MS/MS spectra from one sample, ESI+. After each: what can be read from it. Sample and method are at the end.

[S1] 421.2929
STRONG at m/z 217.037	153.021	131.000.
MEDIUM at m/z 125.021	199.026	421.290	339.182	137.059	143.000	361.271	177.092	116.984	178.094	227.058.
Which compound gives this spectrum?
Mass differences fit C2H4O2 to 361.271. Formula: undetermined. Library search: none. Eluted at 12.1 min.

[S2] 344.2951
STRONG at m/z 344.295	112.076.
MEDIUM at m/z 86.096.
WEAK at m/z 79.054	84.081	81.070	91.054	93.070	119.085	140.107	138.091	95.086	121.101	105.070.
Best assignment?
Ion C23H38NO+, likely [M+H]+ of C23H37NO; structure open. Class: Piperidines. Eluted at 12.0 min.
Peaks:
79.054 C6H7+
81.070 C6H9+
84.081 C5H10N+
86.096 C5H12N+
91.054 C7H7+
93.070 C7H9+
95.086 C7H11+
105.070 C8H9+
112.076 C6H10NO+
119.085 C9H11+
138.091 C8H12NO+
140.107 C8H14NO+
344.295 C23H38NO+ precursor

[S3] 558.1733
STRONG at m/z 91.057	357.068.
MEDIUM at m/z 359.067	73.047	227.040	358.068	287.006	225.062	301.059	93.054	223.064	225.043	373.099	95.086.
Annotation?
Low-mass fragments fit 95.086 C7H11+, 93.054 C3H9O3+. Formula: undetermined. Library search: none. Eluted at 12.0 min.

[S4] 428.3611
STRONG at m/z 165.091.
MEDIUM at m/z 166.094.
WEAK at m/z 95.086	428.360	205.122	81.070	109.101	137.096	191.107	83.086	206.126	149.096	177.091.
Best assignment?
Ion formula probably C29H47O2+. What was isolated is the M+1 isotope of that ion. Eluted at 12.0 min.

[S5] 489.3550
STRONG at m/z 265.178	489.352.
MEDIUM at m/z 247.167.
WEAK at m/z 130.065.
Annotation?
Low-mass fragments fit 130.065 C9H8N+. Formula: undetermined. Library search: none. Eluted at 11.9 min.

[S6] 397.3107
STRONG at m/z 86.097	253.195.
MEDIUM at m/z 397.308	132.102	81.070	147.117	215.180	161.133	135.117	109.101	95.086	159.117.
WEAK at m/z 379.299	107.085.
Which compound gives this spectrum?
Mass differences fit H2O to 379.299. Low-mass fragments fit 161.133 C12H17+, 159.117 C12H15+, 147.117 C11H15+, 132.102 C6H14NO2+, 109.101 C8H13+, 107.085 C8H11+, 95.086 C7H11+, 86.097 C5H12N+, 81.070 C6H9+. Commonly read as 86.097 (leucine or isoleucine immonium), though other structures fit. Formula: undetermined. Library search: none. Eluted at 11.8 min.

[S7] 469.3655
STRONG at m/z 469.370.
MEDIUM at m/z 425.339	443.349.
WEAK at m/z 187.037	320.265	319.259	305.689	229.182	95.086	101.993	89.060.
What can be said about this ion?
Low-mass fragments fit 95.086 C7H11+, 89.060 C4H9O2+. Formula: undetermined. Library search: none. Eluted at 11.8 min.

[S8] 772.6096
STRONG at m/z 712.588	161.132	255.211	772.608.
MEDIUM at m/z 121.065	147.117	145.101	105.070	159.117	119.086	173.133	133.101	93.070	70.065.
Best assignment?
Mass differences fit C2H4O2 to 712.588. Low-mass fragments fit 173.133 C13H17+, 161.132 C12H17+, 159.117 C12H15+, 147.117 C11H15+, 145.101 C11H13+, 133.101 C10H13+, 121.065 C8H9O+, 119.086 C9H11+, 105.070 C8H9+, 93.070 C7H9+, 70.065 C4H8N+. Commonly read as 70.065 (proline immonium), though other structures fit. Formula: undetermined. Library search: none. Eluted at 12.0 min.

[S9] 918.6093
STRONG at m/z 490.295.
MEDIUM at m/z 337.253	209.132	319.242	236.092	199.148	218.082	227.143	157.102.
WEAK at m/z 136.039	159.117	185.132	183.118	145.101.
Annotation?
Low-mass fragments fit 159.117 C12H15+, 157.102 C12H13+, 145.101 C11H13+. Formula: undetermined. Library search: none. Eluted at 12.0 min.

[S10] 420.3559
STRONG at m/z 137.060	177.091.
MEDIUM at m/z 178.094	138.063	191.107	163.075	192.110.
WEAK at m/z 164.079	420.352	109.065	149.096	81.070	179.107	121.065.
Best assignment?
Ion C27H47O3+, likely [M+H]+ of C27H46O3; structure open. Class: Prenol lipids. What was isolated is the M+1 isotope of that ion. Eluted at 12.0 min.

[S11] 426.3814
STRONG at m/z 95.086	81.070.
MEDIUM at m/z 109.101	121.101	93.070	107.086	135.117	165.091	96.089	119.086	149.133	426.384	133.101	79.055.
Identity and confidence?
Low-mass fragments fit 165.091 C10H13O2+, 149.133 C11H17+, 133.101 C10H13+, 119.086 C9H11+, 109.101 C8H13+, 107.086 C8H11+, 95.086 C7H11+, 93.070 C7H9+, 81.070 C6H9+, 79.055 C6H7+. Formula: undetermined. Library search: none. Eluted at 11.8 min.

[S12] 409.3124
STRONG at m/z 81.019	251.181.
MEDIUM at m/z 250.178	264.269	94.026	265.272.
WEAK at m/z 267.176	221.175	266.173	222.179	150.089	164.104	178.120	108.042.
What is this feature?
Formula: undetermined. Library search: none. Eluted at 11.9 min.

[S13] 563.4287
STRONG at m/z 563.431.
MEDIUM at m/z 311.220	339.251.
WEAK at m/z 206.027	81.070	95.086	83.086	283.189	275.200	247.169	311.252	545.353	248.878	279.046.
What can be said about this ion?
Low-mass fragments fit 95.086 C7H11+, 83.086 C6H11+, 81.070 C6H9+. Formula: undetermined. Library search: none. Eluted at 11.9 min.

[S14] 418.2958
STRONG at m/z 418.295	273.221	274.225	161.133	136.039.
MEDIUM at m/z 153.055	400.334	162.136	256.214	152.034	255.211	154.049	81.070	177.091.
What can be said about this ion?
Ion formula probably C25H40NO4+. Eluted at 11.9 min.
Chance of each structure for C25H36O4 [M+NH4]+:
cacospongionolide B, C=C1CCCC2C1(C)CCC(C)C2(C)CCC1=CCC(C2=CC(=O)OC2O)OC1: 7%
CC1=CCCC2C1(C)CCC(C)C2(C)CCC1=CCC(C2=CC(=O)OC2O)OC1: 7%
not listed: 86%
Peaks:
81.070 C6H9+
136.039 C7H6NO2+
152.034 C7H6NO3+
153.055 C8H9O3+
161.133 C12H17+
177.091 C11H13O2+
255.211 C19H27+
273.221 C19H29O+
418.295 C25H40NO4+ precursor

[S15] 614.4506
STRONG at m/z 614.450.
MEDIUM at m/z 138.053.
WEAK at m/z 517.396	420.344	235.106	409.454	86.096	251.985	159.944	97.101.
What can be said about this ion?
Low-mass fragments fit 97.101 C7H13+, 86.096 C5H12N+. Formula: undetermined. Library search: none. Eluted at 12.0 min.

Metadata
The study covers: Homo sapiens, Solanum lycopersicum
MS platform: Q Exactive
Sample metadata: method: C18-polar chromatography, positive mode, Q Exactive; group: mixture percent fecal 1_fecal 2_tomato_serum: 50_50_0_0; extract: 70/30 methanol/water, SPE; material: mixture of extracts
Data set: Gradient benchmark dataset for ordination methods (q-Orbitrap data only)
